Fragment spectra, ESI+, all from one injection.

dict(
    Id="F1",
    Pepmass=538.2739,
    data=[(126.022,79,"C2H8NO3S+"),(131.086,14,"C10H11+"),(159.121,22,"C9H19S+"),(161.132,18),(173.135,22,"C10H21S+"),(201.122,13),(208.063,14,"C7H14NO4S+"),(213.164,17,"C16H21+"),(319.239,13),(337.258,30),(355.268,29,"C21H39O2S+"),(462.274,19),(484.241,23),(500.213,14),(502.253,22),(518.229,100),(519.236,31),(520.260,71),(521.259,34,"C26H42NaO7S+ loss of NH3"),(522.262,22),(536.240,74),(538.272,40)]
)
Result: Ion formula probably C26H45NNaO7S+. This scan alone may not settle the call. Eluted at 3.9 min.

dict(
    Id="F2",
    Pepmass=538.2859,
    data=[(86.096,11,"C5H12N+"),(105.071,10),(126.022,17,"C2H8NO3S+"),(148.005,82),(159.121,16,"C9H19S+"),(161.138,13),(173.134,13),(229.154,10,"C14H22NaO+"),(319.249,16),(337.260,20,"C17H37O6+"),(355.273,19),(356.272,11),(462.275,11),(484.257,20),(502.265,35),(518.236,51),(520.274,100,"C26H43NNaO6S+ loss of H2O"),(521.272,37),(522.241,12),(522.272,21),(536.247,44),(538.279,36,"precursor")]
)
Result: Likely formula C26H45NO7S ([M+Na]+, ion C26H45NNaO7S+). Likely class: Steroids and steroid derivatives. This scan alone may not settle the call. Eluted at 4.0 min.
Ranked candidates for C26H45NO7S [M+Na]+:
taurohyocholic acid, CC(CCC(=O)NCCS(=O)(=O)O)C1CCC2C3C(O)C(O)C4CC(O)CCC4(C)C3CCC12C, p=7%
CC(CCC(=O)NCCS(=O)(=O)O)C1CCC2C3(O)CCC4CC(O)CCC4(C)C3CC(O)C12C, p=4%
none of these, p=89%

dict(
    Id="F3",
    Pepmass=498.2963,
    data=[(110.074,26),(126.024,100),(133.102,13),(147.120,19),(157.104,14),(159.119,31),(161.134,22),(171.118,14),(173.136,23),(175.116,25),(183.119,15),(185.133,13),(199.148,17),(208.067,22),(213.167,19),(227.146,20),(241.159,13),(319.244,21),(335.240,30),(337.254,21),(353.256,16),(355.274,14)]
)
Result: Candidate ion formulas, none certain: C25H44N3O5S+ 0.09. Eluted at 4.1 min.

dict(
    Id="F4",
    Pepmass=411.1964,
    data=[(103.055,11,"C8H7+"),(104.056,9),(117.033,20,"C8H5O+"),(120.081,17,"C8H10N+"),(122.032,7),(127.127,8),(134.040,7),(136.077,20,"C8H10NO+"),(145.030,79),(147.046,53,"C9H7O2+ coumaroyl acylium"),(152.144,6,"C10H18N+"),(169.098,6,"C8H13N2O2+"),(175.118,9),(177.057,100),(178.061,30),(183.117,7,"C14H15+"),(199.112,7,"C14H15O+"),(218.121,7),(219.114,8,"C12H15N2O2+"),(235.145,10,"C13H19N2O2+ (*NCCCCNC(=O)C=Cc1ccc(O)cc1)"),(265.156,7),(373.214,6)]
)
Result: Likely COc1cc(C=CC(=O)NCCCCNC(=O)C=Cc2ccc(O)cc2)ccc1O (C23H26N2O5, [M+H]+). This scan alone may not settle the call. Eluted at 4.3 min.
Ranked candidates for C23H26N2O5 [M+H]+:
COc1cc(C=CC(=O)NCCCCNC(=O)C=Cc2ccc(O)cc2)ccc1O, p=72%
none of these, p=28%

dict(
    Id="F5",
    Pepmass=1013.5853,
    data=[(337.253,13),(338.267,5,"C20H36NO3+"),(462.271,100),(463.271,37),(464.272,7),(480.278,62),(481.283,17),(482.280,7),(498.289,58),(499.295,17),(500.299,8),(501.285,3),(516.301,26),(517.297,9),(538.296,2),(1013.582,3,"precursor")]
)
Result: Ion formula probably C52H89N2O13S2+. Another ion of the same compound would help confirm this. Eluted at 4.4 min.

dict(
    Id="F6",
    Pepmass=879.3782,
    data=[(145.026,5,"C4H5N2O4+"),(177.054,100,"C10H9O3+"),(178.059,12),(179.058,4),(248.129,4,"C14H18NO3+"),(265.158,4,"C19H21O+"),(323.091,17),(411.194,14),(412.203,3),(437.164,4),(439.185,46),(440.187,14),(441.199,3),(462.269,11),(463.265,5),(587.232,12),(588.242,6),(615.230,59),(616.233,29),(617.234,3),(703.340,5),(879.375,7,"precursor")]
)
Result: Likely formula C48H54N4O12 ([M+H]+, ion C48H55N4O12+). Eluted at 4.6 min.

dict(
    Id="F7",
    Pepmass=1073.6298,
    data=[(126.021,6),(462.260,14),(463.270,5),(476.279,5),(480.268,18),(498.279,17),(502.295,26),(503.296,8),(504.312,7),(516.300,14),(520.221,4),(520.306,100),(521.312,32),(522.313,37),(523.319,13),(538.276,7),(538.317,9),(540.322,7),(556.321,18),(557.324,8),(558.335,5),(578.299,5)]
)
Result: Ion formula probably C50H97N4O16S2+. Another ion of the same compound would help confirm this. Some main peaks are unassigned, so the spectrum may be mixed. Eluted at 4.8 min.

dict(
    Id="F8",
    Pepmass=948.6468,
    data=[(412.283,21),(413.286,6),(430.293,34),(431.296,9),(448.304,27),(449.308,7),(466.314,100),(467.317,28),(468.319,5),(483.340,7),(484.346,2),(488.296,2),(931.624,8,"C52H87N2O12+ loss of NH3"),(932.625,4,"C51H86N3O12+ loss of CH4")]
)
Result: Tentatively glycocholic acid, CC(CCC(=O)NCC(=O)O)C1CCC2C3C(O)CC4CC(O)CCC4(C)C3CC(O)C12C (C26H43NO6, [2M+NH4]+). Another ion of the same compound would help confirm this. Eluted at 5.0 min.

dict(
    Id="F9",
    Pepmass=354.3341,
    data=[(77.037,2,"C6H5+"),(95.086,6,"C7H11+"),(96.090,3),(110.054,3),(135.119,4),(146.060,3),(147.120,5),(162.051,6),(165.088,3),(177.060,2),(182.109,3),(183.111,3),(184.202,3),(185.019,2),(187.149,3,"C14H19+"),(198.185,7,"C12H24NO+"),(200.157,2),(200.199,60,"C12H26NO+"),(201.199,5),(215.177,3),(245.083,3),(354.332,100,"precursor")]
)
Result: Ion formula probably C22H44NO2+. This scan alone may not settle the call. Eluted at 5.1 min.

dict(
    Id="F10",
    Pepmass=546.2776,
    data=[(86.096,3),(104.057,3),(120.081,5,"C8H10N+"),(129.103,3),(136.080,3),(155.080,3),(183.146,4),(200.145,4),(203.120,9),(231.108,3),(305.209,18,"C19H29O3+"),(306.219,4),(323.219,3),(331.225,3),(333.164,3),(379.290,3),(397.302,4),(407.244,9),(466.314,100,"C26H44NO6+ loss of SO3"),(467.220,3),(467.317,33),(468.331,4)]
)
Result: Likely formula C26H43NO9S ([M+H]+, ion C26H44NO9S+). This scan alone may not settle the call. Eluted at 5.2 min.
Ranked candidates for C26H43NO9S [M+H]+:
C[N+](C)(C)CC(CC(=O)[O-])OC(=O)CCCCCCCCCCCCc1cc(O)cc(OS(=O)(=O)O)c1 (in silico), p=18%
none of these, p=82%

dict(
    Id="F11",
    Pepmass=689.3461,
    data=[(126.020,13),(146.059,17,"C9H8NO+"),(159.118,5,"C12H15+"),(164.034,5,"C8H6NO3+"),(174.054,13,"C10H8NO2+"),(192.064,31,"C10H10NO3+"),(193.069,5),(199.143,5,"C10H19N2O2+"),(208.062,10),(209.130,5),(213.163,5,"C16H21+"),(227.140,13),(241.157,6),(241.196,4),(319.238,19),(337.249,61),(338.254,15),(462.263,100),(463.265,43),(464.265,7),(480.273,6),(653.323,4,"C36H49N2O7S+ loss of 2 H2O")]
)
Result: Ion formula probably C36H53N2O9S+. Eluted at 5.3 min.
Ranked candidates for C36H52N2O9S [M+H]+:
CC(CCC(=O)NCCS(=O)(=O)O)C1CCC2C3C(O)CC4CC(OC(=O)CC5C(=O)Nc6ccccc65)CCC4(C)C3CC(O)C12C (in silico), p=16%
none of these, p=84%

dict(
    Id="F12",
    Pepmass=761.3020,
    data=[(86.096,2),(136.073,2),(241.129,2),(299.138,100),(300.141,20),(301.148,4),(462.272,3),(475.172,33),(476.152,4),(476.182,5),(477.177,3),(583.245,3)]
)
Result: Ion formula probably C39H45N4O12+. Eluted at 5.4 min.
Ranked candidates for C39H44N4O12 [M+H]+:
Bilirubin glucuronide, C=CC1=C(C)C(=Cc2[nH]c(Cc3[nH]c(C=C4NC(=O)C(C)=C4C=C)c(C)c3CCC(=O)O)c(CCC(=O)OC3OC(C(=O)O)C(O)C(O)C3O)c2C)NC1=O, p=30%
mono(glucosyluronic acid)bilirubin, C=CC1=C(C)C(=Cc2[nH]c(Cc3[nH]c(C=C4NC(=O)C(C)=C4C=C)c(C)c3CCC(=O)OC3OC(C(=O)O)C(O)C(O)C3O)c(CCC(=O)O)c2C)NC1=O, p=12%
C=CC1=C(C)C(=Cc2[nH]c(Cc3[nH]c(C=C4NC(=O)C(C)=C4C=C)c(C)c3CCC(=O)O)c(CCC(=O)OC3C(O)OC(C(=O)O)C(O)C3O)c2C)NC1=O, p=8%
none of these, p=50%

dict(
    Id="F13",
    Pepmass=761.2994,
    data=[(120.081,20,"C8H10N+"),(129.057,7),(134.085,9),(136.071,12,"C3H10N3O3+"),(173.118,7,"C9H17O3+"),(184.071,7,"C7H10N3O3+"),(186.122,6,"C8H16N3O2+"),(199.148,6,"C15H19+"),(200.137,9),(217.082,7,"C8H13N2O5+"),(226.116,7),(238.118,6,"C11H16N3O3+"),(253.132,32,"C16H17N2O+"),(254.140,7,"C13H20NO4+"),(299.137,100),(300.140,40),(345.150,10),(393.181,6),(475.166,35),(476.173,6),(583.252,18),(584.252,10)]
)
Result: Likely formula C39H44N4O12 ([M+H]+, ion C39H45N4O12+). Likely class: Tetrapyrroles and derivatives. This scan alone may not settle the call. Eluted at 5.4 min.
Ranked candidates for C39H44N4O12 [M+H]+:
Bilirubin glucuronide, C=CC1=C(C)C(=Cc2[nH]c(Cc3[nH]c(C=C4NC(=O)C(C)=C4C=C)c(C)c3CCC(=O)O)c(CCC(=O)OC3OC(C(=O)O)C(O)C(O)C3O)c2C)NC1=O, p=11%
mono(glucosyluronic acid)bilirubin, C=CC1=C(C)C(=Cc2[nH]c(Cc3[nH]c(C=C4NC(=O)C(C)=C4C=C)c(C)c3CCC(=O)OC3OC(C(=O)O)C(O)C(O)C3O)c(CCC(=O)O)c2C)NC1=O, p=11%
C=CC1=C(C)C(=Cc2[nH]c(Cc3[nH]c(C=C4NC(=O)C(C)=C4C=C)c(C)c3CCC(=O)O)c(CCC(=O)OC3C(O)OC(C(=O)O)C(O)C3O)c2C)NC1=O, p=3%
none of these, p=75%

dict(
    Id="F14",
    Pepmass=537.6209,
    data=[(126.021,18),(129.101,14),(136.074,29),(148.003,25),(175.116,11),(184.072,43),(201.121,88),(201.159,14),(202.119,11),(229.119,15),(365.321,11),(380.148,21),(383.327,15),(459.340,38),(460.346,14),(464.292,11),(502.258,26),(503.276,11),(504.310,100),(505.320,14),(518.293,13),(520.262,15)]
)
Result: No annotation. Eluted at 5.7 min.

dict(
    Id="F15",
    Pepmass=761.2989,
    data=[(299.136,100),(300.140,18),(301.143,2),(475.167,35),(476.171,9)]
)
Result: Tentatively Bilirubin glucuronide, C=CC1=C(C)C(=Cc2[nH]c(Cc3[nH]c(C=C4NC(=O)C(C)=C4C=C)c(C)c3CCC(=O)O)c(CCC(=O)OC3OC(C(=O)O)C(O)C(O)C3O)c2C)NC1=O or a related isomer (C39H44N4O12, [M+H]+). Likely class: Tetrapyrroles and derivatives. Eluted at 5.7 min.
Ranked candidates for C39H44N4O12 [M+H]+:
Bilirubin glucuronide, C=CC1=C(C)C(=Cc2[nH]c(Cc3[nH]c(C=C4NC(=O)C(C)=C4C=C)c(C)c3CCC(=O)O)c(CCC(=O)OC3OC(C(=O)O)C(O)C(O)C3O)c2C)NC1=O, p=23%
mono(glucosyluronic acid)bilirubin, C=CC1=C(C)C(=Cc2[nH]c(Cc3[nH]c(C=C4NC(=O)C(C)=C4C=C)c(C)c3CCC(=O)OC3OC(C(=O)O)C(O)C(O)C3O)c(CCC(=O)O)c2C)NC1=O, p=21%
C=CC1=C(C)C(=Cc2[nH]c(Cc3[nH]c(C=C4NC(=O)C(C)=C4C=C)c(C)c3CCC(=O)O)c(CCC(=O)OC3C(O)C(O)OC(C(=O)O)C3O)c2C)NC1=O, p=3%
C=CC1=C(C)C(=Cc2[nH]c(Cc3[nH]c(C=C4NC(=O)C(C)=C4C=C)c(C)c3CCC(=O)O)c(CCC(=O)OC3C(O)OC(C(=O)O)C(O)C3O)c2C)NC1=O, p=3%
none of these, p=50%

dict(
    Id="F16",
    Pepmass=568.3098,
    data=[(116.073,10),(131.049,10,"C9H7O+"),(143.119,9),(151.075,100,"C9H11O2+"),(152.083,11),(159.088,7),(165.097,7),(175.068,8),(175.152,13),(191.109,50,"C12H15O2+"),(193.160,10,"C13H21O+"),(198.089,51),(201.157,9),(205.119,24),(226.083,99),(227.088,20),(275.160,10),(311.178,10,"C24H23+"),(312.195,8,"C20H26NO2+"),(339.165,9,"C14H27O9+"),(340.169,8),(342.201,9)]
)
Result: Likely formula C29H42O10 ([M+NH4]+, ion C29H46NO10+). This scan alone may not settle the call. Eluted at 5.8 min.

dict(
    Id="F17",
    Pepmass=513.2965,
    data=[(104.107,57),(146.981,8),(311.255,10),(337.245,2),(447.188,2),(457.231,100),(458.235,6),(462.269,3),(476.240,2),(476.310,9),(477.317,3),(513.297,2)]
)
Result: Precursor loses C4H8 to 457.231. Low-mass fragments fit 104.107 C5H14NO+. Commonly read as 104.107 (choline), though other structures fit. Eluted at 6.2 min.

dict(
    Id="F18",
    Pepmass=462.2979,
    data=[(77.040,7,"C6H5+"),(95.086,8,"C7H11+"),(97.064,7,"C6H9O+"),(98.985,21,"H4O4P+"),(107.085,11,"C8H11+"),(123.119,7,"C9H15+"),(137.124,8),(141.065,8),(149.126,8),(155.007,21),(175.147,13,"C13H19+"),(178.158,8,"C12H20N+"),(180.174,8,"C12H22N+"),(209.134,7,"C16H17+"),(234.202,8),(290.250,11,"C19H32NO+"),(290.287,100,"C20H36N+"),(291.287,35),(308.294,48,"C20H38NO+"),(309.294,10),(388.262,10,"C20H39NO4P+ loss of C3H6O2"),(459.346,9)]
)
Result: Probably LPE O-18:3, C23H44NO6P, as [M+H]+. Eluted at 6.5 min.

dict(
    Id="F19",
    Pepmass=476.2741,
    data=[(96.086,8),(120.964,22),(136.931,8),(145.998,8,"C2H6NNaO3P+"),(163.149,8,"C12H19+"),(176.998,10),(184.079,8),(195.002,46,"C3H9NaO6P+"),(196.004,10),(228.980,8),(306.284,8),(313.272,72,"C19H37O3+"),(314.225,7),(314.278,17),(337.279,13),(338.278,9),(339.290,10,"C19H40NaO3+"),(353.261,17),(415.213,9),(433.230,100,"C19H39NaO7P+ loss of C2H5N"),(434.235,32),(449.193,13)]
)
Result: A weak lead: LPE 16:0, C21H44NO7P, [M+Na]+. Eluted at 6.6 min.

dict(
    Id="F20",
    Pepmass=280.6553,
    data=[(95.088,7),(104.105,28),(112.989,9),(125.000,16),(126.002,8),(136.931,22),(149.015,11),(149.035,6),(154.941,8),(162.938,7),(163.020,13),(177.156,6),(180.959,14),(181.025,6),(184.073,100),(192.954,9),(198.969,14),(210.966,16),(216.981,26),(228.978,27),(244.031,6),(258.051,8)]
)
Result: Reads as inorganic or metal-containing ion. This scan alone may not settle the call. Eluted at 6.9 min.

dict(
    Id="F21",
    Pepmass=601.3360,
    data=[(98.983,13,"H4O4P+"),(99.046,3),(109.030,3),(111.110,2),(123.112,2),(137.132,3),(155.011,20),(173.023,7),(184.072,5),(261.034,4),(267.279,2),(282.278,12),(283.283,3),(335.071,4,"C9H20O11P+"),(341.304,100,"C21H41O3+"),(342.306,23),(343.306,6)]
)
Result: Probably LPI 18:0, C27H53O12P, as [M+H]+. Eluted at 7.0 min.

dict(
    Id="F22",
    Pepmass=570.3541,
    data=[(86.100,5),(104.108,73,"C5H14NO+"),(123.047,12),(129.064,6),(146.982,56,"C2H5NaO4P+"),(147.113,6),(147.986,6),(149.129,5),(156.079,6),(184.049,7),(184.072,10),(228.976,5),(235.111,6),(280.945,6),(282.273,7),(341.284,6),(365.303,11),(385.350,6,"C27H45O+"),(395.255,6),(511.278,100,"C25H45NaO7P+ loss of C3H9N"),(512.283,28),(570.349,10,"precursor")]
)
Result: A weak lead: LPC 20:2, C28H54NO7P, [M+Na]+. Eluted at 7.0 min.

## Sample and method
Organism: Mus musculus
Mass spectrometer: maXis
Run details: treatment: gavage of Glycocholic acid; extract: methanol-water (7:3); background: antibiotic treated (ampicillin, vancomycin, neomycin, metronidazole); health: healthy; method: C18 reverse phase, ESI positive, maXis Impact HD; material: jejunum
Title: Antibiotic Mice All Tissue
Accession: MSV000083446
